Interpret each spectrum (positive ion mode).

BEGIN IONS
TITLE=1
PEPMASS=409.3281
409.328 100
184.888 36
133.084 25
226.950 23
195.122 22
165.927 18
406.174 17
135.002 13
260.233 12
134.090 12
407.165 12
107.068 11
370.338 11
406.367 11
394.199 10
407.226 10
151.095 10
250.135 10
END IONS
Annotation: Tentative composition C23H46NaO4+. This ion alone may not settle the call. Retention time: 14.5 min.

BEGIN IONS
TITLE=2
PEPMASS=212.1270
144.079 100 C10H10N+
142.085 96 C7H12NO2+
130.063 87 C9H8N+
206.010 25
126.979 19
98.058 19 C5H8NO+
143.048 19
103.053 17 C8H7+
143.071 15
114.091 15 C6H12NO+
143.085 15
212.130 15
117.057 14
119.061 14
188.015 14
121.085 13 C5H13O3+
117.068 13 C9H9+
153.067 13
END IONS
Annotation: Tentative composition C11H18NO3+. Retention time: 8.4 min.

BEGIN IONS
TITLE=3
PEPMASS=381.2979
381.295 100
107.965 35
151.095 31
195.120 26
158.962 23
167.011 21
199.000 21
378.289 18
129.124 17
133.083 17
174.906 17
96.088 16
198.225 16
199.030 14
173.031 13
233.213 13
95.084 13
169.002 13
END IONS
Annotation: Tentative composition C21H42NaO4+. This ion alone may not settle the call. Much of the strong signal is not assigned to this ion. Retention time: 13.4 min.

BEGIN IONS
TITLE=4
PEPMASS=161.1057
144.080 100 C10H10N+
143.072 90
117.069 44 C9H9+
116.050 37 C8H6N+
115.051 35
145.082 25
114.969 24
117.054 21
105.070 15 C8H9+
107.051 15
120.045 15
118.063 15 C8H8N+
130.067 15
104.049 12 C7H6N+
128.047 12
119.144 4
END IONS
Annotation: Ion C10H13N2+, likely [M+H]+ of C10H12N2; structure open. A better scan would help confirm this. Retention time: 9.0 min.
Structure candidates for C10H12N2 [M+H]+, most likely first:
Tryptamine, NCCc1c[nH]c2ccccc12, p=0.19
Anatabine, C1=CCC(c2cccnc2)NC1, p=0.06
(4-methyl-1H-indol-7-yl)methanamine, Cc1ccc(CN)c2[nH]ccc12, p=0.04
something else, p=0.71

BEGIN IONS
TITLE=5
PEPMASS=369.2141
144.080 100 C10H10N+
184.133 78 C10H18NO2+
369.214 42 C20H30N2NaO3+ (precursor)
212.128 30 C11H18NO3+
267.146 18
351.203 15 C20H28N2NaO2+
156.138 10 C9H18NO+
105.068 10
245.164 10 C15H21N2O+
145.083 7
185.137 6
143.071 5
256.129 4
213.131 4
268.149 3
268.108 3
153.052 3
311.163 2
END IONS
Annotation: [M+Na]+ of C20H30N2O3; best candidate, uncertain: Nevaltophin A, CCC(C)C(=O)C(=O)N(C)C(C(=O)NCCc1ccccc1)C(C)C. This ion alone may not settle the call. Retention time: 8.5 min.

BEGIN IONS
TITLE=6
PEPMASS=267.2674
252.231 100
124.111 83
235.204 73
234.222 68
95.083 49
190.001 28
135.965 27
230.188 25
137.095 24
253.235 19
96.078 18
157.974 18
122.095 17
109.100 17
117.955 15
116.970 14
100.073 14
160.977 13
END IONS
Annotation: Tentative composition C18H35O+. A better scan would help confirm this. Much of the strong signal is not assigned to this ion. Retention time: 13.5 min.

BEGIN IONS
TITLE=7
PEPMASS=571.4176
571.417 100 C30H60NaO8+ (precursor)
311.293 10 C20H39O2+
312.297 9
226.952 5
133.085 3
158.964 3
371.227 3
567.626 3
313.301 2
413.268 2
177.113 1
216.922 1
568.634 1
157.082 1 C6H14NaO3+
129.987 1
227.953 1
569.493 1
252.232 1
END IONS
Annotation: Ion C30H60NaO8+, likely [M+Na]+ of C30H60O8; structure open. Retention time: 14.2 min.
Structure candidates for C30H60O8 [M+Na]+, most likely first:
CCCCCCCCCCCCCCCCCC(=O)OCCOCCOCCOCCOCCOCCO, p=0.34
something else, p=0.66

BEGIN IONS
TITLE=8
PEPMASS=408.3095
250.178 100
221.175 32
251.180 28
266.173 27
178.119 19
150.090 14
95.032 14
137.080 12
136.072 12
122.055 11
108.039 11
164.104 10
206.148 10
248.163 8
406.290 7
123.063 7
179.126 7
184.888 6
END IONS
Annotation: Formula candidates: C24H42NO4+ (90% of fragment height). Assuming C24H42NO4+: fragments: 266.173 C15H24NO3+, 250.178 C15H24NO2+, 248.163 C15H22NO2+, 179.126 C8H19O4+, 178.119 C11H16NO+, 164.104 C10H14NO+, 150.090 C9H12NO+, 137.080 C5H13O4+, 123.063 C4H11O4+, 95.032 C2H7O4+. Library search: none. Retention time: 12.9 min.

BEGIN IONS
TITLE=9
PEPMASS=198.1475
110.058 100 C6H8NO+
111.065 74
126.091 72 C7H12NO+
98.093 60
95.047 25 C6H7O+
127.095 15
107.047 14 C7H7O+
98.058 14 C5H8NO+
114.089 14 C6H12NO+
107.069 13
117.936 12
143.083 12
95.070 11
198.149 10 C11H20NO2+ (precursor)
96.040 10
112.083 10
131.078 10
108.078 9 C7H10N+
END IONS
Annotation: Ion C11H20NO2+, likely [M+H]+ of C11H19NO2; structure open. Retention time: 9.0 min.

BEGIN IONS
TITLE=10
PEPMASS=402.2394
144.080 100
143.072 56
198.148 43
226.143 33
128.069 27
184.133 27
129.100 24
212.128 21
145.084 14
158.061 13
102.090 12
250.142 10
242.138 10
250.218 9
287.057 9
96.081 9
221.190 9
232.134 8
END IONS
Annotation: By mass alone: 96.081 C6H10N+. Formula candidates: C19H36N3O4S+ (90% of fragment height). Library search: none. Retention time: 8.4 min.

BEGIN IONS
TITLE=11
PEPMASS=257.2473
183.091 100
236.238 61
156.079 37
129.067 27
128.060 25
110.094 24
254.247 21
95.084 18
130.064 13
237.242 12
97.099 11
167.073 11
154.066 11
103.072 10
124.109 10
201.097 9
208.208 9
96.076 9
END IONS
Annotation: Tentative composition C16H33O2+. A better scan would help confirm this. Much of the strong signal is not assigned to this ion. Retention time: 13.2 min.

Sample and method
Species: Xenorhabdus
Mass spectrometer: impact
Preparation in this study: Bacterial culture extracts analysed by UPLC-HRMS on a Bruker impact QTOF instrument.
Dataset: Xenorhabdus Photorhabdus GoetheUni
Tags: Xenorhabdus, Photorhabus
Accession: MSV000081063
